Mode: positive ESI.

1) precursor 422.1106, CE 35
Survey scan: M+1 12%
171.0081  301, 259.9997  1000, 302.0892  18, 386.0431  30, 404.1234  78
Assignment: Candidate ion formulas, none certain: C16H24NO10S+ 0.46. Retention 26.5 min.

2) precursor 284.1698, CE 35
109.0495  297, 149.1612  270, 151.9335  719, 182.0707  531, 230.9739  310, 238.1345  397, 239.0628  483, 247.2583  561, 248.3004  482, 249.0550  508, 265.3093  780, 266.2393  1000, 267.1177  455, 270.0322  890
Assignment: No confident match or formula. Retention 25.0 min.

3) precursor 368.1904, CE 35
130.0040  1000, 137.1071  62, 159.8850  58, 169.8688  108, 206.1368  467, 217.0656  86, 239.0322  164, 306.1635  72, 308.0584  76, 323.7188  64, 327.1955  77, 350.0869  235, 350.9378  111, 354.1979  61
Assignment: Mass differences fit C6H10O5 to 206.1368. Retention 19.1 min.

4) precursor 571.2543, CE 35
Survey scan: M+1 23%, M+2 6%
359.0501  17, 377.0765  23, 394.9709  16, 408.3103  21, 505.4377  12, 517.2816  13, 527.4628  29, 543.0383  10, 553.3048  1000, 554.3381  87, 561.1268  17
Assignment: Ion formula probably C32H35N4O6+. Much of the strong signal is not assigned to this ion. Retention 43.6 min.

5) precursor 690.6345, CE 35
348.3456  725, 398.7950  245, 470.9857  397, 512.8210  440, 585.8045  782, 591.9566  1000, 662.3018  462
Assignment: Reads as inorganic or metal-containing ion. Retention 17.5 min.

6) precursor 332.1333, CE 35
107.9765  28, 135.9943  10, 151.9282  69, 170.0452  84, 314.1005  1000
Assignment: Candidate ion formulas, none certain: C14H22NO8+ 0.40. Retention 23.6 min.

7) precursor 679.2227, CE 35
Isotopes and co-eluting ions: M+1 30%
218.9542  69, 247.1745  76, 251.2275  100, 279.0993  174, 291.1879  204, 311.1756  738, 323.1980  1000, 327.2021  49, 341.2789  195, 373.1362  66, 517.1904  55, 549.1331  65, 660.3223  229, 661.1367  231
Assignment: Candidate ion formulas, none certain: C24H45N2O16P2+ 0.11. Retention 39.9 min.

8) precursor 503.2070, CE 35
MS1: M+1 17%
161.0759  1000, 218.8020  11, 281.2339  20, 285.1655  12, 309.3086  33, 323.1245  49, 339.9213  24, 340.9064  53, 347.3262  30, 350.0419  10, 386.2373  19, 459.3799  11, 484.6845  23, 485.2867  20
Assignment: Unknown. Retention 12.8 min.

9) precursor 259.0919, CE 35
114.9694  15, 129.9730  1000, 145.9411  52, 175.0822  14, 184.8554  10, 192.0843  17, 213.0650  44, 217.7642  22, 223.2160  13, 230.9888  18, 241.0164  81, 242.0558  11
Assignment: Ion formula C10H15N2O6+; adduct and structure open. A better scan would help confirm this. Much of the strong signal is not assigned to this ion. Retention 17.6 min.

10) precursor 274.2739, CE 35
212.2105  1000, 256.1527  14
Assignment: Ion formula probably C16H36NO2+. Much of the strong signal is not assigned to this ion. Retention 61.9 min.

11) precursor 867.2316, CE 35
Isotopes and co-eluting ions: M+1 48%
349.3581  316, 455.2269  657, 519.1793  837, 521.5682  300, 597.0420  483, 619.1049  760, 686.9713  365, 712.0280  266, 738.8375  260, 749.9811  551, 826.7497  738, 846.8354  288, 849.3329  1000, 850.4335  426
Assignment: Ion formula probably C40H44NaO20+. Much of the strong signal is not assigned to this ion. Retention 61.8 min.

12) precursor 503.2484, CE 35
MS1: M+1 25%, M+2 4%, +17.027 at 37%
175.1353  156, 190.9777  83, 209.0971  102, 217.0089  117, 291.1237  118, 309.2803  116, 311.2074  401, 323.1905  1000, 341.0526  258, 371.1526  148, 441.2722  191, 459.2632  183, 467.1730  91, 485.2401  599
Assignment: Ion formula probably C24H39O11+. Retention 43.9 min.

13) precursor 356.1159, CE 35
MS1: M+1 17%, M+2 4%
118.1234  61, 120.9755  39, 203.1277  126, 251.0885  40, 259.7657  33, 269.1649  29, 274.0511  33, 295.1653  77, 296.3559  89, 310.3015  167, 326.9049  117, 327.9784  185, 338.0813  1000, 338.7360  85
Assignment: Candidate ion formulas, none certain: C16H22NO6S+ 0.09. Retention 38.1 min.

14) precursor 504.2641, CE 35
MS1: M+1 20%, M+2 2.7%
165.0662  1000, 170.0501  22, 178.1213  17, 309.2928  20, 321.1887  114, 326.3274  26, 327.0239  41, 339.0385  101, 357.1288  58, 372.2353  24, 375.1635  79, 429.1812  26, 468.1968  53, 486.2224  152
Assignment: Unknown. Retention 30.9 min.

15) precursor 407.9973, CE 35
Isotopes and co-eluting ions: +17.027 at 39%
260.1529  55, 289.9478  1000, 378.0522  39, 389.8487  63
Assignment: Reads as inorganic or metal-containing ion. Retention 29.0 min.

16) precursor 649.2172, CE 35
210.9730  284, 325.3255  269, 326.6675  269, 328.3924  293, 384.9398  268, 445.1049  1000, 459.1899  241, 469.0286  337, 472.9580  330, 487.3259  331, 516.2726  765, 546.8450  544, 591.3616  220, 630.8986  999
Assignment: Ion formula probably C24H41O20+. Much of the strong signal is not assigned to this ion. The spectrum may be mixed. Retention 14.3 min.

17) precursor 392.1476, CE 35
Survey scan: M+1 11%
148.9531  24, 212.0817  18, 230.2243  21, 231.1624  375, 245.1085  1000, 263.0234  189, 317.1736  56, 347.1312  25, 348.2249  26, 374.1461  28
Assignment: Not annotated. Retention 32.7 min.

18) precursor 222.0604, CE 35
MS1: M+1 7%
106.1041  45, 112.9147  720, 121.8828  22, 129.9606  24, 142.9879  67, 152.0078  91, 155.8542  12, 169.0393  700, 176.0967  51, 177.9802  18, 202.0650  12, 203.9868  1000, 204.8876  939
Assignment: Ion formula probably C7H12NO7+. A better scan would help confirm this. Much of the strong signal is not assigned to this ion. Retention 14.2 min.

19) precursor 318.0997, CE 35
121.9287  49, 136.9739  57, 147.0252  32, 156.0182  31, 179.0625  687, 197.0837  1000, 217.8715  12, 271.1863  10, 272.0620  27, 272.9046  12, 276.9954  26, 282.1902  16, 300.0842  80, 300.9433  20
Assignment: Candidate ion formulas, none certain: C16H17ClN3O2+ 0.44. Retention 25.0 min.

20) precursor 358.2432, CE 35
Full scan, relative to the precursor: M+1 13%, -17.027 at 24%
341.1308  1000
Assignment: Ion formula probably C15H36NO8+. Another ion of the same compound would help confirm this. Much of the strong signal is not assigned to this ion. Retention 41.6 min.

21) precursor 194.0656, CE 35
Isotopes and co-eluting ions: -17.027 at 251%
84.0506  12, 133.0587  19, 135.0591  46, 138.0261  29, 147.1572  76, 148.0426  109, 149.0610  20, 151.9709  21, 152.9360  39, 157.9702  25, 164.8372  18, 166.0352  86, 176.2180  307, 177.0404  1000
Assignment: Ion formula C6H12NO6+; adduct and structure open. Another ion of the same compound would help confirm this. Retention 18.7 min.

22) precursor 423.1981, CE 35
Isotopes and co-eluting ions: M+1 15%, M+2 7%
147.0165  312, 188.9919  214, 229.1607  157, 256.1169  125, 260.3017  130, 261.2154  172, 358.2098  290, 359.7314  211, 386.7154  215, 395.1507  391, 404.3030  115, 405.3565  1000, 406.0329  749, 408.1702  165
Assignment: Ion formula C17H36KO9+; adduct and structure open. Another ion of the same compound would help confirm this. Much of the strong signal is not assigned to this ion. Retention 42.7 min.

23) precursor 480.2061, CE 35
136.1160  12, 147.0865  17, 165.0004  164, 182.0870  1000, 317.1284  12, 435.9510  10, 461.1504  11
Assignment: Unassigned. The spectrum may be mixed. Retention 19.2 min.

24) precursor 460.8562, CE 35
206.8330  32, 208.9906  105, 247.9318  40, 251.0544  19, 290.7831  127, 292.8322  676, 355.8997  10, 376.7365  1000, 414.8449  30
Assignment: Reads as inorganic or metal-containing ion. Retention 11.6 min.

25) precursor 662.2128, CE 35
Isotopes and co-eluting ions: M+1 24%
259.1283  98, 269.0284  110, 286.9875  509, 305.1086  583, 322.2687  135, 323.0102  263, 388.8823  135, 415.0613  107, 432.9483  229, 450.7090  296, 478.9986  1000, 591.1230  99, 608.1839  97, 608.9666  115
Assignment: Candidate ion formulas, none certain: C20H44N3O17S2+ 0.13. Retention 20.3 min.

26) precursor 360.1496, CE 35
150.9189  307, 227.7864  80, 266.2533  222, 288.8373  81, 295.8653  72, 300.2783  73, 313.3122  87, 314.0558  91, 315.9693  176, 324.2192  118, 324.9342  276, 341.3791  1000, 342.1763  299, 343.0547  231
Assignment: Ion formula probably C12H26NO11+. A better scan would help confirm this. Much of the strong signal is not assigned to this ion. Retention 24.1 min.

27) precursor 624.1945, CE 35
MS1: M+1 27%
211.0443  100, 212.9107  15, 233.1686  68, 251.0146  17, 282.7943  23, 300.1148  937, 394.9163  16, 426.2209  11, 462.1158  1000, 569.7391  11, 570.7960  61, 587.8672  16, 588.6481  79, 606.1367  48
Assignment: Candidate ion formulas, none certain: C32H31N3NaO9+ 0.26. Retention 32.3 min.

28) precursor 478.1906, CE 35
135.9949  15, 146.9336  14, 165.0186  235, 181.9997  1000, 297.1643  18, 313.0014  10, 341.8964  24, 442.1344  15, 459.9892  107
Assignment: Candidate ion formulas, none certain: C24H34NO5P2+ 0.14. Retention 20.4 min.

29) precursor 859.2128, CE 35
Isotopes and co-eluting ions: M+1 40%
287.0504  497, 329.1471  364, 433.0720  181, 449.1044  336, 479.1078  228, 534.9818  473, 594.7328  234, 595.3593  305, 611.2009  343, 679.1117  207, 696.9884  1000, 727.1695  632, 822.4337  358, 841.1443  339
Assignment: Ion formula probably C36H43O24+. Retention 37.3 min.

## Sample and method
Listed for the study as a whole: Petroselinum crispum, blank sample
Instrument: LTQ-FT (Thermo Fisher Scientific)
Run details: organism: Petroselinum crispum; tissue: shoot; cultivar: Paramount
Dataset: LC-MS analysis of parsley
